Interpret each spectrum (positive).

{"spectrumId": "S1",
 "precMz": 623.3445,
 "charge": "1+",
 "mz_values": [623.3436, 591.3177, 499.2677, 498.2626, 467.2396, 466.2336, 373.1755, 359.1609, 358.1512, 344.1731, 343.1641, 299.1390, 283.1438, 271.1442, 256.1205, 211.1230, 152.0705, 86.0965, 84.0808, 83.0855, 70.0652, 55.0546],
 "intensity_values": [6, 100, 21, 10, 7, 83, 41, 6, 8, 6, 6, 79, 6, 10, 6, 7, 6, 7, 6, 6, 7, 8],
 "ann": ["C34H47N4O7+ precursor", "C33H43N4O6+", "C29H39O7+", "", "", "", "", "", "", "", "", "C17H19N2O3+", "C17H19N2O2+", "C16H19N2O2+", "", "C14H15N2+", "C8H10NO2+", "C5H12N+", "C5H10N+", "C6H11+", "C4H8N+", "C4H7+"]}
Likely formula C34H46N4O7 ([M+H]+, ion C34H47N4O7+). Class: Tetrapyrroles and derivatives. Confidence 0.75. Elutes at 4.8 min.

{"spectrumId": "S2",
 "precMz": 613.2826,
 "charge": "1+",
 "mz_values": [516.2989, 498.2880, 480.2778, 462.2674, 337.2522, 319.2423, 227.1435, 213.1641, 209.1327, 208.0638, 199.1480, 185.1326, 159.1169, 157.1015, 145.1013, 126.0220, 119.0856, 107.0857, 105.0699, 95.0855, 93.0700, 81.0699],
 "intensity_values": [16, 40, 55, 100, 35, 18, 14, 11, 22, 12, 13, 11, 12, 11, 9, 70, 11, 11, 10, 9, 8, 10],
 "ann": ["C26H46NO7S+", "C23H48NO6S2+", "", "", "", "", "C16H19O+", "C16H21+", "", "C7H14NO4S+", "C15H19+", "C14H17+", "C12H15+", "C12H13+", "C11H13+", "C2H8NO3S+", "C9H11+", "C8H11+", "C8H9+", "C7H11+", "C7H9+", "C6H9+"]}
[M+NH4]+ of C26H45NO10S2; a weak lead is 3-Sulfocholyltaurine, CC(CCC(=O)NCCS(=O)(=O)O)C1CCC2C3C(O)CC4CC(OS(=O)(=O)O)CCC4(C)C3CC(O)C12C or something close to it. Class: Steroids and steroid derivatives. Confidence 0.52. Elutes at 4.8 min.
Ranked candidates for C26H45NO10S2 [M+NH4]+: 26% 3-Sulfocholyltaurine, CC(CCC(=O)NCCS(=O)(=O)O)C1CCC2C3C(O)CC4CC(OS(=O)(=O)O)CCC4(C)C3CC(O)C12C; 16% CC(CCC(=O)NCCS(=O)(=O)O)C1CCC2C3C(OS(=O)(=O)O)CC4CC(O)CCC4(C)C3CC(O)C12C; 58% none of these

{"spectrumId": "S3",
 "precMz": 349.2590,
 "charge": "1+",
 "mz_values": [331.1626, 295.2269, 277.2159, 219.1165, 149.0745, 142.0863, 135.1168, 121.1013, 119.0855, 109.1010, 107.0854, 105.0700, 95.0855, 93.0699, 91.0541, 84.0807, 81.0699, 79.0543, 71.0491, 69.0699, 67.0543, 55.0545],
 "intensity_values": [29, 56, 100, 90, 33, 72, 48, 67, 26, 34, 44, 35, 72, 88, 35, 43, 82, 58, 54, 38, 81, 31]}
Precursor loses 3 H2O to 295.2269. By mass alone: 84.0807 C5H10N+, 69.0699 C5H9+, 55.0545 C4H7+. Elutes at 4.8 min.

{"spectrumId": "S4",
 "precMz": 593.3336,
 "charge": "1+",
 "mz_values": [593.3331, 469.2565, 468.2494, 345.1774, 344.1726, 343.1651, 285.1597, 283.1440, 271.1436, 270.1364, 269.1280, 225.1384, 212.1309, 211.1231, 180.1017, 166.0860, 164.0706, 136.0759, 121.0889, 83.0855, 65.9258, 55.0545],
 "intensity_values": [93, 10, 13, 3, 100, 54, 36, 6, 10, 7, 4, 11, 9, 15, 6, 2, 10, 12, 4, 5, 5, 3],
 "ann": ["C33H45N4O6+ precursor", "C28H37O6+", "", "", "", "", "C17H21N2O2+", "C17H19N2O2+", "C16H19N2O2+", "", "C16H17N2O2+", "C15H17N2+", "", "C14H15N2+", "C10H14NO2+", "", "C9H10NO2+", "C8H10NO+", "", "C6H11+", "", ""]}
Best ion formula, uncertain: C33H45N4O6+. A better scan would help confirm this. Confidence 0.72. Elutes at 4.8 min.
Ranked candidates for C33H44N4O6 [M+H]+: 10% CCC1=C(C)C(CC2=NC(=Cc3[nH]c(CC4NC(=O)C(C)C4CC)c(C)c3CCC(=O)O)C(CCC(=O)O)=C2C)NC1=O (in silico); 90% none of these

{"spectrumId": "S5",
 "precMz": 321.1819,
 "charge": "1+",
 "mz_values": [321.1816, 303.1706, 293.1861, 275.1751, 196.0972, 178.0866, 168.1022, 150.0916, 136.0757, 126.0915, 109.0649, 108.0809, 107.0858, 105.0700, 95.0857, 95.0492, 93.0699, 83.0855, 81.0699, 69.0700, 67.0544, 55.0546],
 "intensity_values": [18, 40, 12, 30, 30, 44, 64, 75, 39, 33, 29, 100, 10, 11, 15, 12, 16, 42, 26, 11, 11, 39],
 "ann": ["C17H25N2O4+ precursor", "C17H23N2O3+", "C16H25N2O3+", "C16H23N2O2+", "C10H14NO3+", "C10H12NO2+", "C9H14NO2+", "C9H12NO+", "C8H10NO+", "C7H12NO+", "C7H9O+", "C7H10N+", "C8H11+", "C8H9+", "C7H11+", "C6H7O+", "C7H9+", "C6H11+", "C6H9+", "C5H9+", "C5H7+", "C4H7+"]}
Likely formula C17H24N2O4 ([M+H]+, ion C17H25N2O4+). A better scan would help confirm this. Confidence 0.84. Elutes at 4.8 min.

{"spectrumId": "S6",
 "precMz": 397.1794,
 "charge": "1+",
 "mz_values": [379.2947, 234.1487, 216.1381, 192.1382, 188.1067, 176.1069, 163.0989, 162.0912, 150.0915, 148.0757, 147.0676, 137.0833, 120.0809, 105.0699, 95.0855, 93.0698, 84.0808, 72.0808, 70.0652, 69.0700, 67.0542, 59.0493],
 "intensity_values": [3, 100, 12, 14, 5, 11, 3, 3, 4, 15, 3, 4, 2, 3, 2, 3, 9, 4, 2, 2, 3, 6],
 "ann": ["", "C14H20NO2+", "C14H18NO+", "C12H18NO+", "C12H14NO+", "C11H14NO+", "", "", "C9H12NO+", "C9H10NO+", "", "", "", "", "", "", "C5H10N+", "C4H10N+", "", "", "", "C3H7O+"]}
Best ion formula, uncertain: C19H29N2O5S+. Confidence 0.56. Elutes at 4.9 min.

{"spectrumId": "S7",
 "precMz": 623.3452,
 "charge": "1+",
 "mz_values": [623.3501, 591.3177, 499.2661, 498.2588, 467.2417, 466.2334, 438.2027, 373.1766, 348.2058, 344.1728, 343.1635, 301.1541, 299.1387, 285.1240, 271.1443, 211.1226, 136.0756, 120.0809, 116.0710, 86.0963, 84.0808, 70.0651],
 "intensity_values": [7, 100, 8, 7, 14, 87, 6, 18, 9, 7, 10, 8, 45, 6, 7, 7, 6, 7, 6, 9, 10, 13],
 "ann": ["C34H47N4O7+ precursor", "C33H43N4O6+", "C29H39O7+", "", "C28H35O6+", "", "C24H28N3O5+", "", "C22H26N3O+", "", "", "", "C17H19N2O3+", "", "C16H19N2O2+", "C14H15N2+", "C8H10NO+", "C8H10N+", "C5H10NO2+", "C5H12N+", "C5H10N+", "C4H8N+"]}
Likely formula C34H46N4O7 ([M+H]+, ion C34H47N4O7+). Class: Tetrapyrroles and derivatives. Confidence 0.74. Elutes at 4.9 min.

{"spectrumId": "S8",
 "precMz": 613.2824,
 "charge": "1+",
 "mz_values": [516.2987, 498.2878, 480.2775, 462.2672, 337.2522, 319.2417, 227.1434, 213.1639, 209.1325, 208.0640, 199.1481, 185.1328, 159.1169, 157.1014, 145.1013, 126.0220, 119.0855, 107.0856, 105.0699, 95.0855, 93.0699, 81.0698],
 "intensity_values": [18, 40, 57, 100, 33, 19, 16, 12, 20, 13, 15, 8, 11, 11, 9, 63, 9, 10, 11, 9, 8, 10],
 "ann": ["C26H46NO7S+", "C23H48NO6S2+", "", "", "", "", "C16H19O+", "C16H21+", "", "C7H14NO4S+", "C15H19+", "C14H17+", "C12H15+", "C12H13+", "C11H13+", "C2H8NO3S+", "C9H11+", "C8H11+", "C8H9+", "C7H11+", "C7H9+", "C6H9+"]}
[M+NH4]+ of C26H45NO10S2; a weak lead is 3-Sulfocholyltaurine, CC(CCC(=O)NCCS(=O)(=O)O)C1CCC2C3C(O)CC4CC(OS(=O)(=O)O)CCC4(C)C3CC(O)C12C or something close to it. Class: Steroids and steroid derivatives. Confidence 0.52. Elutes at 4.9 min.
Ranked candidates for C26H45NO10S2 [M+NH4]+: 26% 3-Sulfocholyltaurine, CC(CCC(=O)NCCS(=O)(=O)O)C1CCC2C3C(O)CC4CC(OS(=O)(=O)O)CCC4(C)C3CC(O)C12C; 16% CC(CCC(=O)NCCS(=O)(=O)O)C1CCC2C3C(OS(=O)(=O)O)CC4CC(O)CCC4(C)C3CC(O)C12C; 58% none of these

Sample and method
Organism: Mus musculus
Instrument: Q Exactive
Sample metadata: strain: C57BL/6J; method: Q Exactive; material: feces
Data set: Hyperglycemic Gut Antibiotic Resilience
